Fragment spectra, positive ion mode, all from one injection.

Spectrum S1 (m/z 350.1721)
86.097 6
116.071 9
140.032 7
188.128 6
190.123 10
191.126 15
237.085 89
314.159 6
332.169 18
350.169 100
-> Small ions: 116.071 C5H10NO2+, 86.097 C5H12N+. No formula scored well. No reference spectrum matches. Retention time: 3.4 min.

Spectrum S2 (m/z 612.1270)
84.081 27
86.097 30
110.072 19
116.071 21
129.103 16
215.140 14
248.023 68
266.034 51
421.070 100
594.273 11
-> Small ions: 129.103 C6H13N2O+, 116.071 C5H10NO2+, 110.072 C5H8N3+, 86.097 C5H12N+, 84.081 C5H10N+. Commonly read as 110.072 (histidine immonium), 86.097 (leucine or isoleucine immonium), 84.081 (lysine or pipecolate immonium), though other structures fit. No formula scored well. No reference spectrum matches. Retention time: 3.4 min.

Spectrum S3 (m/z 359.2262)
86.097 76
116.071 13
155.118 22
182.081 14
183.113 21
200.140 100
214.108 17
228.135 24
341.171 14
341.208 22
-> Small ions: 116.071 C5H10NO2+, 86.097 C5H12N+. Commonly read as 86.097 (leucine or isoleucine immonium), though other structures fit. No formula scored well. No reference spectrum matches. Retention time: 3.5 min.

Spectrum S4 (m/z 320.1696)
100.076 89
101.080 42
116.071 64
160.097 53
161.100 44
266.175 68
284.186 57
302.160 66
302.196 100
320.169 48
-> Precursor loses H2O to 302.160. Small ions: 116.071 C5H10NO2+, 100.076 C5H10NO+. No formula scored well. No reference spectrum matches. Retention time: 3.5 min.

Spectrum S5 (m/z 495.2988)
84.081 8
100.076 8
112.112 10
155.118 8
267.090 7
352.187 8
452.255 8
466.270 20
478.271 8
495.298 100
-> C28H39N4O4+; most likely C28H38N4O4 as [M+H]+. No structure assigned. A better scan would help confirm this. Retention time: 3.5 min.
Fragment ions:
  m/z 84.081 C5H10N+
  m/z 100.076 C5H10NO+
  m/z 112.112 C7H14N+
  m/z 155.118 C8H15N2O+
  m/z 267.090 C16H13NO3+•
  m/z 452.255 C26H34N3O4+ (loss of C2H5N)
  m/z 466.270 C27H36N3O4+ (loss of CH3N)
  m/z 478.271 C28H36N3O4+ (loss of NH3)
  m/z 495.298 precursor
Possible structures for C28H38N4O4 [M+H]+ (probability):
  O=C1CC2NCCCNCCCCN(CCCN1)C(=O)CCc1ccc(O)c(c1)Oc1ccc2cc1 (in silico) (0.13)
  not listed (0.87)

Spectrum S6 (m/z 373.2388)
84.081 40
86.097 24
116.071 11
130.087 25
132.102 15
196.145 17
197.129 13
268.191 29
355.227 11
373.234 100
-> Small ions: 132.102 C6H14NO2+, 130.087 C6H12NO2+, 116.071 C5H10NO2+, 86.097 C5H12N+, 84.081 C5H10N+. Commonly read as 86.097 (leucine or isoleucine immonium), 84.081 (lysine or pipecolate immonium), though other structures fit. No formula scored well. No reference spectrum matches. Retention time: 3.5 min.

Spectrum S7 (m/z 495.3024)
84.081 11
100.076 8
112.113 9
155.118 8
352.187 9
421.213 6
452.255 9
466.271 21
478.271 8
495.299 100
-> Small ions: 112.113 C7H14N+, 100.076 C5H10NO+, 84.081 C5H10N+. Commonly read as 84.081 (lysine or pipecolate immonium), though other structures fit. No formula scored well. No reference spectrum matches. Retention time: 3.5 min.

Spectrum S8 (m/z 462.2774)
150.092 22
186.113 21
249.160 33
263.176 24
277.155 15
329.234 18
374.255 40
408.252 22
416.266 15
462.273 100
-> Small ions: 150.092 C9H12NO+. No formula scored well. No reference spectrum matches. Retention time: 3.5 min.

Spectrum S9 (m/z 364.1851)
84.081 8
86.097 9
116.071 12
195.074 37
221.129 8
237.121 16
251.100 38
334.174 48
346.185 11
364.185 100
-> C16H27N3NaO5+; most likely C16H27N3O5 as [M+Na]+. No structure assigned. This ion alone may not settle the call. Retention time: 3.5 min.
Fragment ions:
  m/z 84.081 C5H10N+
  m/z 86.097 C5H12N+
  m/z 116.071 C5H10NO2+
  m/z 195.074 C7H12N2NaO3+ (loss of C9H15NO2)
  m/z 221.129 C12H17N2O2+ (loss of C4H10NNaO3)
  m/z 237.121 C10H18N2NaO3+ (loss of C6H9NO2)
  m/z 251.100 C10H16N2NaO4+ (loss of C6H11NO)
  m/z 334.174 C15H25N3NaO4+ (loss of CH2O)
  m/z 364.185 precursor

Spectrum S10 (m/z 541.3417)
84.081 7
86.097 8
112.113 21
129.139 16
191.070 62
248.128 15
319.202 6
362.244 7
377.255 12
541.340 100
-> C30H45N4O5+; most likely C30H44N4O5 as [M+H]+. No structure assigned. Retention time: 3.6 min.
Fragment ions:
  m/z 84.081 C5H10N+
  m/z 86.097 C5H12N+
  m/z 112.113 C7H14N+
  m/z 129.139 C7H17N2+
  m/z 191.070 C11H11O3+
  m/z 248.128 C14H18NO3+
  m/z 319.202 C18H27N2O3+
  m/z 362.244 C20H32N3O3+ (loss of C10H13NO2)
  m/z 377.255 C20H33N4O3+ (loss of C10H12O2)
  m/z 541.340 precursor

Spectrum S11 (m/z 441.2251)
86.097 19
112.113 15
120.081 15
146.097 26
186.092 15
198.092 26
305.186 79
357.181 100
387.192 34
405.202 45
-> C21H33N2O8+; most likely C21H32N2O8 as [M+H]+. No structure assigned. Retention time: 3.6 min.
Fragment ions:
  m/z 86.097 C5H12N+
  m/z 112.113 C7H14N+
  m/z 120.081 C8H10N+
  m/z 146.097 C10H12N+
  m/z 186.092 C12H12NO+
  m/z 198.092 C13H12NO+
  m/z 305.186 C17H25N2O3+ (loss of C4H8O5)
  m/z 357.181 C20H25N2O4+ (loss of CH8O4)
  m/z 387.192 C21H27N2O5+ (loss of 3 H2O)
  m/z 405.202 C21H29N2O6+ (loss of 2 H2O)

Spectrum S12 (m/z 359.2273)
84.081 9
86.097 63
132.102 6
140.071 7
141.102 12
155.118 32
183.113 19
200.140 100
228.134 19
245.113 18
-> Small ions: 140.071 C7H10NO2+, 86.097 C5H12N+, 84.081 C5H10N+. Commonly read as 86.097 (leucine or isoleucine immonium), though other structures fit. No formula scored well. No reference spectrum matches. Retention time: 3.6 min.

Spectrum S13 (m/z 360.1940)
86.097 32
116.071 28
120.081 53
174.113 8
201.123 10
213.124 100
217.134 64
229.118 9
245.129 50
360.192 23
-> Likely Phe-Pro-Pro, NC(Cc1ccccc1)C(=O)N1CCCC1C(=O)N1CCCC1C(=O)O or a close isomer (C19H25N3O4, [M+H]+). Class: Polypeptides. Retention time: 3.7 min.
Fragment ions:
  m/z 86.097 C5H12N+
  m/z 116.071 C5H10NO2+
  m/z 120.081 C8H10N+
  m/z 174.113 C8H16NO3+ (loss of C11H10N2O)
  m/z 201.123 C9H17N2O3+ (loss of C10H9NO)
  m/z 213.124 C10H17N2O3+ (loss of C9H9NO)
  m/z 217.134 C13H17N2O+ (loss of C6H9NO3)
  m/z 229.118 C10H17N2O4+ (loss of C9H9N)
  m/z 245.129 C14H17N2O2+ (loss of C5H9NO2)
  m/z 360.192 precursor
Possible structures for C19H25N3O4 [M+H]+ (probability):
  Phe-Pro-Pro, NC(Cc1ccccc1)C(=O)N1CCCC1C(=O)N1CCCC1C(=O)O (0.76)
  not listed (0.24)

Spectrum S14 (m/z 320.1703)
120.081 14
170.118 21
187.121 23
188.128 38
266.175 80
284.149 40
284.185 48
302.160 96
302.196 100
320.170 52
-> Tentative composition C14H26NO7+. Retention time: 3.7 min.

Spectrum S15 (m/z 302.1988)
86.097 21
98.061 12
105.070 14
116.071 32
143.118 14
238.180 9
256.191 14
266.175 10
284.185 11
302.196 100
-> Tentative composition C15H28NO5+. Retention time: 3.7 min.
Fragment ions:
  m/z 86.097 C5H12N+
  m/z 98.061 C5H8NO+
  m/z 105.070 C8H9+ (loss of C7H19NO5)
  m/z 116.071 C5H10NO2+ (loss of C10H18O3)
  m/z 238.180 C14H24NO2+ (loss of CH2O2 + H2O)
  m/z 256.191 C14H26NO3+ (loss of CH2O2)
  m/z 266.175 C15H24NO3+ (loss of 2 H2O)
  m/z 284.185 C15H26NO4+ (loss of H2O)
  m/z 302.196 precursor

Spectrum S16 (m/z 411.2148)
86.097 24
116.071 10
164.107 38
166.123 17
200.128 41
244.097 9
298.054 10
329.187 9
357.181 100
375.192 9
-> C20H31N2O7+; most likely C20H30N2O7 as [M+H]+. No structure assigned. A better scan would help confirm this. Retention time: 3.7 min.
Fragment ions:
  m/z 86.097 C5H12N+
  m/z 116.071 C5H10NO2+
  m/z 164.107 C10H14NO+
  m/z 166.123 C10H16NO+
  m/z 200.128 C10H18NO3+
  m/z 329.187 C19H25N2O3+ (loss of CH6O4)
  m/z 357.181 C20H25N2O4+ (loss of 3 H2O)
  m/z 375.192 C20H27N2O5+ (loss of 2 H2O)

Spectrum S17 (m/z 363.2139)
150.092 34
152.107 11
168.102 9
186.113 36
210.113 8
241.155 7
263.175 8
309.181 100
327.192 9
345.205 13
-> C16H31N2O7+; most likely C16H30N2O7 as [M+H]+. No structure assigned. Retention time: 3.7 min.
Fragment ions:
  m/z 150.092 C9H12NO+
  m/z 152.107 C9H14NO+
  m/z 168.102 C9H14NO2+ (loss of C7H17NO5)
  m/z 186.113 C9H16NO3+ (loss of C7H15NO4)
  m/z 241.155 C12H21N2O3+ (loss of C4H10O4)
  m/z 263.175 C15H23N2O2+ (loss of CH8O5)
  m/z 309.181 C16H25N2O4+ (loss of 3 H2O)
  m/z 327.192 C16H27N2O5+ (loss of 2 H2O)

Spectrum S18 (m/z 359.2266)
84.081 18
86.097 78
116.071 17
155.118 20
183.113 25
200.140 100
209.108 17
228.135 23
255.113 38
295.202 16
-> Small ions: 116.071 C5H10NO2+, 86.097 C5H12N+, 84.081 C5H10N+. Commonly read as 86.097 (leucine or isoleucine immonium), 84.081 (lysine or pipecolate immonium), though other structures fit. No formula scored well. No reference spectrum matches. Retention time: 3.8 min.

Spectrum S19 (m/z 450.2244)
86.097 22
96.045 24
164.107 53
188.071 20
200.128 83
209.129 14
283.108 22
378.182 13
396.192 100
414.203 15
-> C22H32N3O7+; most likely C22H31N3O7 as [M+H]+. No structure assigned. Retention time: 3.8 min.
Fragment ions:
  m/z 86.097 C5H12N+
  m/z 96.045 C5H6NO+
  m/z 164.107 C10H14NO+
  m/z 188.071 C11H10NO2+
  m/z 200.128 C10H18NO3+
  m/z 209.129 C11H17N2O2+
  m/z 378.182 C22H24N3O3+ (loss of H8O4)
  m/z 396.192 C22H26N3O4+ (loss of 3 H2O)
  m/z 414.203 C22H28N3O5+ (loss of 2 H2O)

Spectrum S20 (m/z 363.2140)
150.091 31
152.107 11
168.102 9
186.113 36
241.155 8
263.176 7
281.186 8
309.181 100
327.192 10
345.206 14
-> C16H31N2O7+; most likely C16H30N2O7 as [M+H]+. No structure assigned. Retention time: 3.8 min.
Fragment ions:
  m/z 150.091 C9H12NO+
  m/z 152.107 C9H14NO+
  m/z 168.102 C9H14NO2+ (loss of C7H17NO5)
  m/z 186.113 C9H16NO3+ (loss of C7H15NO4)
  m/z 241.155 C12H21N2O3+ (loss of C4H10O4)
  m/z 263.176 C15H23N2O2+ (loss of CH8O5)
  m/z 281.186 C15H25N2O3+ (loss of CH6O4)
  m/z 309.181 C16H25N2O4+ (loss of 3 H2O)
  m/z 327.192 C16H27N2O5+ (loss of 2 H2O)

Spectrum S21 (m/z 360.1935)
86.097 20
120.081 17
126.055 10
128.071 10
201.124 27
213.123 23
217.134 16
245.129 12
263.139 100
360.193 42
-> Likely Pro-Pro-Phe, O=C(O)C(Cc1ccccc1)NC(=O)C1CCCN1C(=O)C1CCCN1 or a close isomer (C19H25N3O4, [M+H]+). Retention time: 3.8 min.
Fragment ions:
  m/z 86.097 C5H12N+
  m/z 120.081 C8H10N+
  m/z 126.055 C6H8NO2+
  m/z 128.071 C6H10NO2+
  m/z 201.124 C9H17N2O3+ (loss of C10H9NO)
  m/z 213.123 C10H17N2O3+ (loss of C9H9NO)
  m/z 217.134 C13H17N2O+ (loss of C6H9NO3)
  m/z 245.129 C14H17N2O2+ (loss of C5H9NO2)
  m/z 263.139 C14H19N2O3+ (loss of C5H7NO)
  m/z 360.193 precursor
Possible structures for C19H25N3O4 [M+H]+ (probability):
  Pro-Pro-Phe, O=C(O)C(Cc1ccccc1)NC(=O)C1CCCN1C(=O)C1CCCN1 (0.75)
  not listed (0.25)

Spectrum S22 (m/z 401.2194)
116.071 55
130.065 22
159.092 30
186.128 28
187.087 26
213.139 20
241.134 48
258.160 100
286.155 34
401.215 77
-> Small ions: 159.092 C10H11N2+, 130.065 C9H8N+, 116.071 C5H10NO2+. Commonly read as 159.092 (tryptophan immonium), 130.065 (indole methylene), though other structures fit. Formula candidates: C21H29N4O4+, score 0.40. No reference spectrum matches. Retention time: 3.8 min.

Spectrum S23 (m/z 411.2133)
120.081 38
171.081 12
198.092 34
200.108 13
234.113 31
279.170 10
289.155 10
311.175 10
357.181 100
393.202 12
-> C20H31N2O7+; most likely C20H30N2O7 as [M+H]+. No structure assigned. A better scan would help confirm this. Retention time: 3.9 min.
Fragment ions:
  m/z 120.081 C8H10N+
  m/z 171.081 C12H11O+
  m/z 198.092 C13H12NO+
  m/z 200.108 C13H14NO+
  m/z 234.113 C13H16NO3+ (loss of C7H15NO4)
  m/z 279.170 C15H23N2O3+ (loss of C5H8O4)
  m/z 289.155 C16H21N2O3+ (loss of C4H10O4)
  m/z 311.175 C19H23N2O2+ (loss of CH8O5)
  m/z 357.181 C20H25N2O4+ (loss of 3 H2O)
  m/z 393.202 C20H29N2O6+ (loss of H2O)

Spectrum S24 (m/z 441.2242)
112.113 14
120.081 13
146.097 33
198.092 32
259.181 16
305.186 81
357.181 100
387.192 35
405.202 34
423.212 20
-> C21H33N2O8+; most likely C21H32N2O8 as [M+H]+. No structure assigned. Retention time: 3.9 min.
Fragment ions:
  m/z 112.113 C7H14N+
  m/z 120.081 C8H10N+
  m/z 146.097 C10H12N+
  m/z 198.092 C13H12NO+
  m/z 259.181 C16H23N2O+ (loss of C5H10O7)
  m/z 305.186 C17H25N2O3+ (loss of C4H8O5)
  m/z 357.181 C20H25N2O4+ (loss of CH8O4)
  m/z 387.192 C21H27N2O5+ (loss of 3 H2O)
  m/z 405.202 C21H29N2O6+ (loss of 2 H2O)
  m/z 423.212 C21H31N2O7+ (loss of H2O)

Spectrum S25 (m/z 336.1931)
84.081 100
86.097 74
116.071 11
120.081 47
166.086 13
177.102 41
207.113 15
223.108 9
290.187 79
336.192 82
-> C17H26N3O4+; most likely C17H25N3O4 as [M+H]+. No structure assigned. A better scan would help confirm this. Retention time: 3.9 min.
Fragment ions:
  m/z 84.081 C5H10N+
  m/z 86.097 C5H12N+
  m/z 116.071 C5H10NO2+
  m/z 120.081 C8H10N+
  m/z 166.086 C9H12NO2+ (loss of C8H14N2O2)
  m/z 177.102 C10H13N2O+ (loss of C7H13NO3)
  m/z 207.113 C11H15N2O2+ (loss of C6H11NO2)
  m/z 223.108 C11H15N2O3+ (loss of C6H11NO)
  m/z 290.187 C16H24N3O2+ (loss of CH2O2)
  m/z 336.192 precursor
Possible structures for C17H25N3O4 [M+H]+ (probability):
  Ile-Gly-Phe, CCC(C)C(N)C(=O)NCC(=O)NC(Cc1ccccc1)C(=O)O (0.42)
  Leu-Gly-Phe, CC(C)CC(N)C(=O)NCC(=O)NC(Cc1ccccc1)C(=O)O (0.11)
  not listed (0.47)

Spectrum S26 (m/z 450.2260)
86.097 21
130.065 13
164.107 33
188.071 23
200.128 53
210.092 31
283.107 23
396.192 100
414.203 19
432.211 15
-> C22H32N3O7+; most likely C22H31N3O7 as [M+H]+. No structure assigned. Retention time: 4.0 min.
Fragment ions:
  m/z 86.097 C5H12N+
  m/z 130.065 C9H8N+
  m/z 164.107 C10H14NO+
  m/z 188.071 C11H10NO2+
  m/z 200.128 C10H18NO3+
  m/z 210.092 C14H12NO+
  m/z 396.192 C22H26N3O4+ (loss of 3 H2O)
  m/z 414.203 C22H28N3O5+ (loss of 2 H2O)

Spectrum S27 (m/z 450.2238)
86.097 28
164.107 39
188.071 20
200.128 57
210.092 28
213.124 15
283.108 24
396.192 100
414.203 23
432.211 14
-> C22H32N3O7+; most likely C22H31N3O7 as [M+H]+. No structure assigned. Retention time: 4.0 min.
Fragment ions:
  m/z 86.097 C5H12N+
  m/z 164.107 C10H14NO+
  m/z 188.071 C11H10NO2+
  m/z 200.128 C10H18NO3+
  m/z 210.092 C14H12NO+
  m/z 213.124 C10H17N2O3+
  m/z 396.192 C22H26N3O4+ (loss of 3 H2O)
  m/z 414.203 C22H28N3O5+ (loss of 2 H2O)

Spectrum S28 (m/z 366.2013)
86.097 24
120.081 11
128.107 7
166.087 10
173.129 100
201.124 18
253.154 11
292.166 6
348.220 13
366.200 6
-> Tentatively Ser-Leu-Phe, CC(C)CC(NC(=O)C(N)CO)C(=O)NC(Cc1ccccc1)C(=O)O or a related isomer (C18H27N3O5, [M+H]+). Retention time: 4.0 min.
Fragment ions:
  m/z 86.097 C5H12N+
  m/z 120.081 C8H10N+
  m/z 128.107 C7H14NO+
  m/z 166.087 C9H12NO2+
  m/z 173.129 C8H17N2O2+ (loss of C10H11NO3)
  m/z 201.124 C9H17N2O3+ (loss of C9H11NO2)
  m/z 253.154 C13H21N2O3+ (loss of C5H7NO2)
  m/z 292.166 C15H22N3O3+ (loss of C3H6O2)
  m/z 366.200 precursor
Possible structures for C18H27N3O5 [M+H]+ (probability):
  Ser-Leu-Phe, CC(C)CC(NC(=O)C(N)CO)C(=O)NC(Cc1ccccc1)C(=O)O (0.26)
  Ser-Ile-Phe, CCC(C)C(NC(=O)C(N)CO)C(=O)NC(Cc1ccccc1)C(=O)O (0.07)
  not listed (0.67)

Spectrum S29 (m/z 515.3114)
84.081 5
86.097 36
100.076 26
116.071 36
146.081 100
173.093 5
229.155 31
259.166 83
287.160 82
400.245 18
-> Formula candidates: C29H43N2O6+, score 0.67. Assuming C29H43N2O6+: fragments: 287.160 C13H23N2O5+, 259.166 C12H23N2O4+, 229.155 C11H21N2O3+, 173.093 C7H13N2O3+, 146.081 C6H12NO3+, 116.071 C5H10NO2+, 100.076 C5H10NO+, 86.097 C5H12N+, 84.081 C5H10N+. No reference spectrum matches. Retention time: 4.1 min.

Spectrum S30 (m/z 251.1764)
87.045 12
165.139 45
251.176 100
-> Formula candidates: C14H23N2O2+, score 0.52. Top candidate: [M+H]+ of C14H22N2O2. Assuming C14H23N2O2+: assigned ions: 165.139 C10H17N2+, 87.045 C4H7O2+. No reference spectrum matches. Retention time: 4.1 min.

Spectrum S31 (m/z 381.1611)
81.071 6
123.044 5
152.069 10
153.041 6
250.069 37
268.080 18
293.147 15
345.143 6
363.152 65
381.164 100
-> Precursor loses H2O to 363.152. Small ions: 123.044 C7H7O2+, 81.071 C6H9+. No formula scored well. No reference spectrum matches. Retention time: 4.1 min.

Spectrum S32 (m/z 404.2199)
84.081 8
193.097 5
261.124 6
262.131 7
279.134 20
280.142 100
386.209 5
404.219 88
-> Small ions: 84.081 C5H10N+. Formula candidates: C21H30N3O5+, score 0.21. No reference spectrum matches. Retention time: 4.2 min.

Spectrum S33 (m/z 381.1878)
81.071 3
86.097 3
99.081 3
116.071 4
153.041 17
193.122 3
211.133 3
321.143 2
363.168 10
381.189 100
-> Small ions: 116.071 C5H10NO2+, 99.081 C6H11O+, 86.097 C5H12N+, 81.071 C6H9+. Commonly read as 86.097 (leucine or isoleucine immonium), though other structures fit. No formula scored well. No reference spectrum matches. Retention time: 4.2 min.

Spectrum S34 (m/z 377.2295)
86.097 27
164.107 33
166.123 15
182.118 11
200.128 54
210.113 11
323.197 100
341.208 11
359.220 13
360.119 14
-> C17H33N2O7+; most likely C17H32N2O7 as [M+H]+. No structure assigned. Retention time: 4.3 min.
Fragment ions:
  m/z 86.097 C5H12N+
  m/z 164.107 C10H14NO+
  m/z 166.123 C10H16NO+
  m/z 182.118 C10H16NO2+ (loss of C7H17NO5)
  m/z 200.128 C10H18NO3+ (loss of C7H15NO4)
  m/z 323.197 C17H27N2O4+ (loss of 3 H2O)
  m/z 341.208 C17H29N2O5+ (loss of 2 H2O)

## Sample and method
Organism: Mus musculus
Mass spectrometer: Q Exactive
Preparation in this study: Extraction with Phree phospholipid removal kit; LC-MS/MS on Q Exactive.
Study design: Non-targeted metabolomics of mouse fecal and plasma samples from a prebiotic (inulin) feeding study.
Sample: material: feces; treatment: inulin prebiotic; extract: Phree phospholipid removal kit
Data set: Plasma and Fecal Samples
Accession: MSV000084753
